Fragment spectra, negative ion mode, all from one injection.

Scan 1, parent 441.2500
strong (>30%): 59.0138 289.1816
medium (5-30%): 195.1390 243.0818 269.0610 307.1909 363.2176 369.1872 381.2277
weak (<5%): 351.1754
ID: Best ion formula, uncertain: C23H37O8-. Collision energy 27.5.
Peaks:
  59.0138: C2H3O2-
  195.1390: C12H19O2-
  289.1816: C18H25O3-
  307.1909: C18H27O4-
  363.2176: C21H31O5-
  381.2277: C21H33O6-

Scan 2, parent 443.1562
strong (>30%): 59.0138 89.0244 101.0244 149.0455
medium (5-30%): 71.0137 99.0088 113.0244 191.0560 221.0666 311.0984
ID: Likely formula C20H28O11 ([M-H]-, ion C20H27O11-). Collision energy 27.5.
Peaks:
  59.0138: C2H3O2-
  71.0137: C3H3O2-
  89.0244: C3H5O3-
  99.0088: C4H3O3-
  101.0244: C4H5O3-
  113.0244: C5H5O3-
  149.0455: C5H9O5-
  191.0560: C7H11O6-
  221.0666: C8H13O7-
  311.0984: C11H19O10-

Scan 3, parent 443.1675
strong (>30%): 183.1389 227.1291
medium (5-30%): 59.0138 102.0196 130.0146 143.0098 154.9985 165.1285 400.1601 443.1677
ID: Formula candidates: C19H27N2O10- (92% of fragment height). The first would be C19H28N2O10 as [M-H]-. Under C19H27N2O10-: fragments: 227.1291 C12H19O4-, 183.1389 C11H19O2-, 165.1285 C11H17O-, 143.0098 C4H3N2O4-, 130.0146 C4H4NO4-, 102.0196 C3H4NO3-, 59.0138 C2H3O2-. Collision energy 27.5.

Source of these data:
Study organism: Astragalus membranaceus
Mass spectrometer: Q Exactive
Project: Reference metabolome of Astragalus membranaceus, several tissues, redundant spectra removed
